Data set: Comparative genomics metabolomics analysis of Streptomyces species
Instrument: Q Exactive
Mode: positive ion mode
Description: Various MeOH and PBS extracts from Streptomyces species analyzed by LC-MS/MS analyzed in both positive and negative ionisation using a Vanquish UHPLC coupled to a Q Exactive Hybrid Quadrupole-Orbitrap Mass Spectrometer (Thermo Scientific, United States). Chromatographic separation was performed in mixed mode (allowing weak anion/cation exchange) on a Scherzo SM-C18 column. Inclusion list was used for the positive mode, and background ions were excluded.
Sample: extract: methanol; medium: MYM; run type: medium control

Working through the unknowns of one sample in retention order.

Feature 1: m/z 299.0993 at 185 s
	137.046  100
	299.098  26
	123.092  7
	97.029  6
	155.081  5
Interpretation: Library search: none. Candidate ion formulas, none certain: C12H19N4OS2+, score 0.09. Mass differences fit C6H10O5 to 137.046. Fragments with one fitting formula: 137.046 C5H5N4O+, 123.092 C7H11N2+, 97.029 C5H5O2+.

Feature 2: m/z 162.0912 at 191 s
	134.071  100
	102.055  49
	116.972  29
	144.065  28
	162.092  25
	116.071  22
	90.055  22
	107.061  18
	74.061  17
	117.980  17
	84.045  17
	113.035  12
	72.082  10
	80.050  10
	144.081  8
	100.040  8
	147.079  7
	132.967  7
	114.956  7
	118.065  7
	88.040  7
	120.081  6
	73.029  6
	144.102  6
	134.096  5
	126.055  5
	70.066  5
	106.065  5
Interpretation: Tentative composition C10H12NO+.

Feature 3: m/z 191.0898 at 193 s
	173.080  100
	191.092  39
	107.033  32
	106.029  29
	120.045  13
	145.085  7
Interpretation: The ion is C11H12NO2+. The selected precursor is its M+1 isotope peak.

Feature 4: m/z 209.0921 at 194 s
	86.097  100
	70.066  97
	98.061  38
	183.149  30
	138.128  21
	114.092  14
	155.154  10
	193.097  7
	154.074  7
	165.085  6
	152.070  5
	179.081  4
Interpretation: Tentative composition C10H13N2O3+.

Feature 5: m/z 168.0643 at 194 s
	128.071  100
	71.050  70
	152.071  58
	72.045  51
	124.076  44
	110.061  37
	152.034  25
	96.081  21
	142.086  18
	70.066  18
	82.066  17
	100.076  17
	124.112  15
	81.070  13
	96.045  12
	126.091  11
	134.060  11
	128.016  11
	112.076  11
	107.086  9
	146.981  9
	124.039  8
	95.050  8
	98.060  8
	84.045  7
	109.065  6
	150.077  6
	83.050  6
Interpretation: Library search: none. Formula: undetermined. Fragments with one fitting formula: 152.071 C8H10NO2+, 128.071 C6H10NO2+, 124.076 C7H10NO+, 124.039 C6H6NO2+, 112.076 C6H10NO+, 110.061 C6H8NO+, 109.065 C7H9O+, 100.076 C5H10NO+, 98.060 C5H8NO+, 96.081 C6H10N+, 96.045 C5H6NO+, 95.050 C6H7O+, 84.045 C4H6NO+, 83.050 C5H7O+, 82.066 C5H8N+, 81.070 C6H9+.

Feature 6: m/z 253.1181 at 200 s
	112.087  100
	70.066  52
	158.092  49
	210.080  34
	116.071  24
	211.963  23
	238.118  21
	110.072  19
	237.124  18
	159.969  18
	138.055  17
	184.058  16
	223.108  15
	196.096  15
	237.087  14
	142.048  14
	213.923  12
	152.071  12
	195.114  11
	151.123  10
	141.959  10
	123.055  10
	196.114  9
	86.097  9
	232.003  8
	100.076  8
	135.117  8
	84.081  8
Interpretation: Tentative composition C12H17N2O4+. Another ion of the same compound would help confirm this.

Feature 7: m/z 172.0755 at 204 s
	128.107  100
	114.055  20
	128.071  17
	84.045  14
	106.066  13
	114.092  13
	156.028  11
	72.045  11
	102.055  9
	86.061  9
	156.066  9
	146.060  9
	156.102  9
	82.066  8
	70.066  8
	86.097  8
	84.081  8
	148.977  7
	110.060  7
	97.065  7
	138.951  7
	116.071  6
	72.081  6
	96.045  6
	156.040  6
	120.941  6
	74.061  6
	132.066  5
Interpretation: Tentative composition C11H10NO+. Possibly formed in the source. Much of the strong signal is not assigned to this ion.

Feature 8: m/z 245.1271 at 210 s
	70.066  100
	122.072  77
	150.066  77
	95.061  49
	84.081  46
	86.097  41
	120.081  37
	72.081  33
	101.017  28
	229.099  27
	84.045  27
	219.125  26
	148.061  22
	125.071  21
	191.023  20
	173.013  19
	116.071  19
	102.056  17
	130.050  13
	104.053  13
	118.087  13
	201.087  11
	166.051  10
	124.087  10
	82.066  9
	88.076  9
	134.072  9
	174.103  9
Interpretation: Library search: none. Formula: undetermined. Fragments with one fitting formula: 125.071 C6H9N2O+, 124.087 C6H10N3+, 122.072 C6H8N3+, 120.081 C8H10N+, 118.087 C5H12NO2+, 95.061 C5H7N2+, 84.081 C5H10N+.

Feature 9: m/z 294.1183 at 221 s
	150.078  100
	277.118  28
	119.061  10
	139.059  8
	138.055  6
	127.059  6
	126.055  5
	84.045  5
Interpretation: The ion is C11H20NO8+. This scan alone may not settle the call.

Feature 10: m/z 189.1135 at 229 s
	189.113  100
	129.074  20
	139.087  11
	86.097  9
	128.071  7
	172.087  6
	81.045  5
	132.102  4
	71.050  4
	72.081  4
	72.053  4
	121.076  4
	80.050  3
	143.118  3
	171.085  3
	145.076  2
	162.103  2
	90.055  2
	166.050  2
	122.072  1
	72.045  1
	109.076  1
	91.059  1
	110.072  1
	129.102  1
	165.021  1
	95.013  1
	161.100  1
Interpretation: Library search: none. Formula: undetermined. Mass differences fit NH3 to 172.087, HCN to 162.103. Fragments with one fitting formula: 172.087 C10H10N3+, 162.103 C9H12N3+, 145.076 C9H9N2+, 122.072 C6H8N3+, 121.076 C7H9N2+, 110.072 C5H8N3+, 109.076 C6H9N2+, 86.097 C5H12N+, 81.045 C4H5N2+, 80.050 C5H6N+.

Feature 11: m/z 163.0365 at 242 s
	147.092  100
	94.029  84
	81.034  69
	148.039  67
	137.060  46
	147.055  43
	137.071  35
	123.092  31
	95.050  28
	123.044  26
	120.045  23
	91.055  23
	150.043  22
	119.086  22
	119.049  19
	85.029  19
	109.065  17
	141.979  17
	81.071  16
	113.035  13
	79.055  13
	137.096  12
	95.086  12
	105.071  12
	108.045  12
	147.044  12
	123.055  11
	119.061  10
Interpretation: The ion is C7H8NaO3+. Another ion of the same compound would help confirm this. Much of the strong signal is not assigned to this ion.

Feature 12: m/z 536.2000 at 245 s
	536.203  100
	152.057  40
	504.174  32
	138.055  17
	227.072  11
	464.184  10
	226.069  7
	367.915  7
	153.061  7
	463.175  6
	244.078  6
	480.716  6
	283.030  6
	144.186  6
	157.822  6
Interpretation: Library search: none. Formula: undetermined. Mass differences fit CH4O to 504.174. Fragments with one fitting formula: 138.055 C7H8NO2+.

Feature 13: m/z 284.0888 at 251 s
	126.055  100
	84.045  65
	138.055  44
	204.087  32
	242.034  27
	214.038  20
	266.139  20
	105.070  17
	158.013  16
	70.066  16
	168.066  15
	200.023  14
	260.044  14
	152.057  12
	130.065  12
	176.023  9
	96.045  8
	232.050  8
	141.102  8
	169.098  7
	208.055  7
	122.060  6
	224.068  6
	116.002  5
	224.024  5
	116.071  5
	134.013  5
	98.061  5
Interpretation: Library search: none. Candidate ion formulas, none certain: C9H19NO7P+, score 0.25. Fragments with one fitting formula: 169.098 C8H13N2O2+, 168.066 C8H10NO3+, 141.102 C7H13N2O+, 138.055 C7H8NO2+, 130.065 C9H8N+, 126.055 C6H8NO2+, 122.060 C7H8NO+, 105.070 C8H9+, 96.045 C5H6NO+, 84.045 C4H6NO+.

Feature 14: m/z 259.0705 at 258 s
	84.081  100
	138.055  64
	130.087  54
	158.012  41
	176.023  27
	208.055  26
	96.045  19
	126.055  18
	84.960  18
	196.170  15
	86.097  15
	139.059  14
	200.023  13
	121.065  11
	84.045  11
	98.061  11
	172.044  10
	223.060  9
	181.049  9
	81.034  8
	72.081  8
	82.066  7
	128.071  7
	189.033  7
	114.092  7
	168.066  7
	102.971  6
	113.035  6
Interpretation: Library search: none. Formula: undetermined. Fragments with one fitting formula: 168.066 C8H10NO3+, 138.055 C7H8NO2+, 128.071 C6H10NO2+, 126.055 C6H8NO2+, 121.065 C8H9O+, 113.035 C4H5N2O2+, 98.061 C5H8NO+, 96.045 C5H6NO+, 84.081 C5H10N+, 84.045 C4H6NO+, 82.066 C5H8N+, 81.034 C5H5O+, 72.081 C4H10N+.

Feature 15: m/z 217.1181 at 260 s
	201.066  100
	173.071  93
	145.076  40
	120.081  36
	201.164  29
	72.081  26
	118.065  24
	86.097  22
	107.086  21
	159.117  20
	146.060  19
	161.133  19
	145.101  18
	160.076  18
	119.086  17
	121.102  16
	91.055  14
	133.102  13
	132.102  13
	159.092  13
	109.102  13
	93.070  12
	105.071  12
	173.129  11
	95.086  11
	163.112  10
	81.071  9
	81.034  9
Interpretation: Tentative composition C9H17N2O4+. Much of the strong signal is not assigned to this ion.

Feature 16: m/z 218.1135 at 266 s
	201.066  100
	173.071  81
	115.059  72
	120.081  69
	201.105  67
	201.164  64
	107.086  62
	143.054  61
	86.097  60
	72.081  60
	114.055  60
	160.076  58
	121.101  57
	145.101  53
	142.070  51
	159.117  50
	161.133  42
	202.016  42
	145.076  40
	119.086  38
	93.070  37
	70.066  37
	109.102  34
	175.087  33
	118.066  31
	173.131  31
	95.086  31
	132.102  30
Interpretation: The ion is C8H16N3O4+. This scan alone may not settle the call. Much of the strong signal is not assigned to this ion.

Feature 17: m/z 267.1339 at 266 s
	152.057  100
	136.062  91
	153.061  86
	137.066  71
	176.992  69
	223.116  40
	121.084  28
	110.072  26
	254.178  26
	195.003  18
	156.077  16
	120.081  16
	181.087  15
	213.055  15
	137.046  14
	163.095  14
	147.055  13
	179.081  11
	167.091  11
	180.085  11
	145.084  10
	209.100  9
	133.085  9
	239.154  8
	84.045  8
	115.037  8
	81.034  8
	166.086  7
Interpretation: Tentative composition C13H19N2O4+. This scan alone may not settle the call. Much of the strong signal is not assigned to this ion.

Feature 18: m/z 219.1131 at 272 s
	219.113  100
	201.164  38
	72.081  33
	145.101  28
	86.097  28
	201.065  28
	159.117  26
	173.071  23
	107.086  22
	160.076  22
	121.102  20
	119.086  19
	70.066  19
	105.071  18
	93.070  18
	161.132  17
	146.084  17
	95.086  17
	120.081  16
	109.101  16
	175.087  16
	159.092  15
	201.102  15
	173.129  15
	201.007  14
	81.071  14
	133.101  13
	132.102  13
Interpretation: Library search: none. Formula: undetermined. Mass differences fit H2O to 201.102, C2H6O to 173.071, C2H4O2 to 159.092. Fragments with one fitting formula: 173.071 C10H9N2O+, 159.092 C10H11N2+, 145.101 C11H13+, 133.101 C10H13+, 121.102 C9H13+, 120.081 C8H10N+, 119.086 C9H11+, 109.101 C8H13+, 107.086 C8H11+, 95.086 C7H11+, 93.070 C7H9+, 86.097 C5H12N+, 81.071 C6H9+.

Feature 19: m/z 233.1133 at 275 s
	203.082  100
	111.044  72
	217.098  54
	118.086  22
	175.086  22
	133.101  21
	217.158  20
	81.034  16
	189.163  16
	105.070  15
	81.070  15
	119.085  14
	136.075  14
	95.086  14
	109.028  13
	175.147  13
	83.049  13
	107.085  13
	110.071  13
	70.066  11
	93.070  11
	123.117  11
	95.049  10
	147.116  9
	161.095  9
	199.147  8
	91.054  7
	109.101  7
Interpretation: The ion is C9H17N2O5+. This scan alone may not settle the call. Much of the strong signal is not assigned to this ion.
